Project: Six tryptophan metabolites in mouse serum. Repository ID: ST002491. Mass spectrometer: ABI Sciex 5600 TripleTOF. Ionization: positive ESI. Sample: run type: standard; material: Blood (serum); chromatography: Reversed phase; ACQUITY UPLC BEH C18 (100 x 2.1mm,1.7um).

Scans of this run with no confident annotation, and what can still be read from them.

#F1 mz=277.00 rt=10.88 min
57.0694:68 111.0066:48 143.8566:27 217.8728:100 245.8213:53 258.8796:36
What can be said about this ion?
Likely inorganic or metal-containing ion. This scan alone may not settle the call. Confidence 0.78.

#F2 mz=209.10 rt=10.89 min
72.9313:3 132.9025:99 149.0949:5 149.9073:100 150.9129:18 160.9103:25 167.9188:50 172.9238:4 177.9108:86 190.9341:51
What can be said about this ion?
Likely inorganic or metal-containing ion. Confidence 0.80. The spectrum may be mixed.

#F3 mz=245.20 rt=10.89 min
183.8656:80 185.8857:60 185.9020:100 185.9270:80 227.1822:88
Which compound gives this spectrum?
Likely inorganic or metal-containing ion. This scan alone may not settle the call. Confidence 0.78.

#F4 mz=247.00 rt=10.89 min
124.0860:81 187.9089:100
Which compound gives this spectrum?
Likely inorganic or metal-containing ion. This scan alone may not settle the call. Confidence 0.78.

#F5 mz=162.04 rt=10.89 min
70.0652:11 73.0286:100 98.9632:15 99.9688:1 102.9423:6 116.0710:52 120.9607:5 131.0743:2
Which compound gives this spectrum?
Not annotated.

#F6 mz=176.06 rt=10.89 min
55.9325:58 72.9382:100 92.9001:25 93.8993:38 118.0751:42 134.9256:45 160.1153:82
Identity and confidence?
Likely inorganic or metal-containing ion. Confidence 0.80.

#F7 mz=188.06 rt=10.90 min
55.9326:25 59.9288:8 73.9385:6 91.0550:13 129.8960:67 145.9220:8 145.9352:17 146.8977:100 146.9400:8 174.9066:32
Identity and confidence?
Likely inorganic or metal-containing ion. Confidence 0.80.

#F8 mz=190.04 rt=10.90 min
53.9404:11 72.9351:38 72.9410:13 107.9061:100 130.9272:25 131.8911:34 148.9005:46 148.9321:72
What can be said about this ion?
Likely inorganic or metal-containing ion. Confidence 0.80.

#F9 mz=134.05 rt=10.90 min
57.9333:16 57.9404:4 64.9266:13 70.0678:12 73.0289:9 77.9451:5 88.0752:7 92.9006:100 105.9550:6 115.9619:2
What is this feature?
Likely inorganic or metal-containing ion. This scan alone may not settle the call. Confidence 0.78.

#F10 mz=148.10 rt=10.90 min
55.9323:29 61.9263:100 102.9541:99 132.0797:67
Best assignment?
Likely inorganic or metal-containing ion. This scan alone may not settle the call. Confidence 0.78.

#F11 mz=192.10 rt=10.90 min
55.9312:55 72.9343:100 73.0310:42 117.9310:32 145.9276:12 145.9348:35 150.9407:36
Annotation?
Likely inorganic or metal-containing ion. This scan alone may not settle the call. Confidence 0.78.

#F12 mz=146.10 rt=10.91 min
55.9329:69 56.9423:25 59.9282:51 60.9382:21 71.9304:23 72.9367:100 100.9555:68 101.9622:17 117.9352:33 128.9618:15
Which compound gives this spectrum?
Likely inorganic or metal-containing ion. Confidence 0.80.

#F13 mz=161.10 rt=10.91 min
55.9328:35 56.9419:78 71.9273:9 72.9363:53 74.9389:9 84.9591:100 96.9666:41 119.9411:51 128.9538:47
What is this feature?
Likely inorganic or metal-containing ion. This scan alone may not settle the call. Confidence 0.78.

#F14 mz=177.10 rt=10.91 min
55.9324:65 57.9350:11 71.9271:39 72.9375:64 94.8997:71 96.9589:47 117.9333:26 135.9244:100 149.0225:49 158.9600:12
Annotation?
Likely inorganic or metal-containing ion. This scan alone may not settle the call. Confidence 0.78.

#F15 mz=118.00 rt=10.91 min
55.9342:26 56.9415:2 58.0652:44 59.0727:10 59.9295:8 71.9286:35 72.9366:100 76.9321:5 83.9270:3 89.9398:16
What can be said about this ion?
Likely inorganic or metal-containing ion. Confidence 0.80.

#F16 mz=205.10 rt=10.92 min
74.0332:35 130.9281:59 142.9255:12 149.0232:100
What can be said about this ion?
Likely inorganic or metal-containing ion. This scan alone may not settle the call. Confidence 0.78.

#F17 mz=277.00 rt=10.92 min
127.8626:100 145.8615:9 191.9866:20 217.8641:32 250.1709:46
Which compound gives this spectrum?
Likely inorganic or metal-containing ion. This scan alone may not settle the call. Confidence 0.78.

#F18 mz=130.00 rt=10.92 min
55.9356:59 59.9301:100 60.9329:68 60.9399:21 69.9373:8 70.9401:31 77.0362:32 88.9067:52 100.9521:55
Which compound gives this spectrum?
Likely inorganic or metal-containing ion. Confidence 0.80.

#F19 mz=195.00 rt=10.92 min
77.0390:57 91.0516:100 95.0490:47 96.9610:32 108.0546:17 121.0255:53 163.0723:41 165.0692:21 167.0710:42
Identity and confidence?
Unknown.

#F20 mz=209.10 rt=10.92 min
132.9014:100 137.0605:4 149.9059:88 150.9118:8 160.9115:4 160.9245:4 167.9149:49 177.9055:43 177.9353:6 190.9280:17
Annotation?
Likely inorganic or metal-containing ion. Confidence 0.80.

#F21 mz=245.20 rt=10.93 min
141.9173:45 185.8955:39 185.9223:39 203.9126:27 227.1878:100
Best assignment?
Likely inorganic or metal-containing ion. This scan alone may not settle the call. Confidence 0.78.

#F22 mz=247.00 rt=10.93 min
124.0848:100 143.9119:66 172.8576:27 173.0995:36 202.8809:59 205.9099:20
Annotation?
Likely inorganic or metal-containing ion. This scan alone may not settle the call. Confidence 0.78.

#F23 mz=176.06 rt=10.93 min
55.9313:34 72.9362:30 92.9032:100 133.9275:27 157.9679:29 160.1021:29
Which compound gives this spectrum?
Likely inorganic or metal-containing ion. This scan alone may not settle the call. Confidence 0.78.

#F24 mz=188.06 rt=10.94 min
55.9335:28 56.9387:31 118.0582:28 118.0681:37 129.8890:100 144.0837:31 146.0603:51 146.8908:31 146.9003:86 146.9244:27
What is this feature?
Likely inorganic or metal-containing ion. This scan alone may not settle the call. Confidence 0.78.

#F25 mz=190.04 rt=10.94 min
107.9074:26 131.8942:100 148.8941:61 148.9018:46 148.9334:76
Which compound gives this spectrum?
Likely inorganic or metal-containing ion. This scan alone may not settle the call. Confidence 0.78.

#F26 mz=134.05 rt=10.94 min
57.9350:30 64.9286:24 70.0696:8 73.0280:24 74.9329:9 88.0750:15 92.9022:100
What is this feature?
Likely inorganic or metal-containing ion. This scan alone may not settle the call. Confidence 0.78.

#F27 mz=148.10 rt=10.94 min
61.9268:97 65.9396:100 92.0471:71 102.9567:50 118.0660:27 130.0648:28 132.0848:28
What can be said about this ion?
Likely inorganic or metal-containing ion. This scan alone may not settle the call. Confidence 0.78.

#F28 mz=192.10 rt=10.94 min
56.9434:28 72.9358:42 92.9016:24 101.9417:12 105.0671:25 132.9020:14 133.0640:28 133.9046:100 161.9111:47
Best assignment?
Likely inorganic or metal-containing ion. This scan alone may not settle the call. Confidence 0.78.

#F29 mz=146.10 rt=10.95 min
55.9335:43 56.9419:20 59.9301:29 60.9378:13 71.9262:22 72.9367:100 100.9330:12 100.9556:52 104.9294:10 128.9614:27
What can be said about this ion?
Likely inorganic or metal-containing ion. Confidence 0.80.

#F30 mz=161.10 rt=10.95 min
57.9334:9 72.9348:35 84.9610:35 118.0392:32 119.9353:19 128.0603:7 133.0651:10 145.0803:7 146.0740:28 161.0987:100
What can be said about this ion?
Likely inorganic or metal-containing ion. This scan alone may not settle the call. Confidence 0.78.

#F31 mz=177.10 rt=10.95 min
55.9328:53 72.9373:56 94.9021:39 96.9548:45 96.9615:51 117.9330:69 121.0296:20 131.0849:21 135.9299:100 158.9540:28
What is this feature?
Likely inorganic or metal-containing ion. This scan alone may not settle the call. Confidence 0.78.

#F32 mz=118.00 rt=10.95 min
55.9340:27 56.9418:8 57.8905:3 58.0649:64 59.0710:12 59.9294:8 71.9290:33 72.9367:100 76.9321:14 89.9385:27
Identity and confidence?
Likely inorganic or metal-containing ion. Confidence 0.80.

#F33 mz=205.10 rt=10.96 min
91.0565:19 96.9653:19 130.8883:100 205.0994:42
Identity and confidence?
Likely inorganic or metal-containing ion. This scan alone may not settle the call. Confidence 0.78.

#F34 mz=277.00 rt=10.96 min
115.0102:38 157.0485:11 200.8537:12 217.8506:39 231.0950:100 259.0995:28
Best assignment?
Likely inorganic or metal-containing ion. This scan alone may not settle the call. Confidence 0.78.
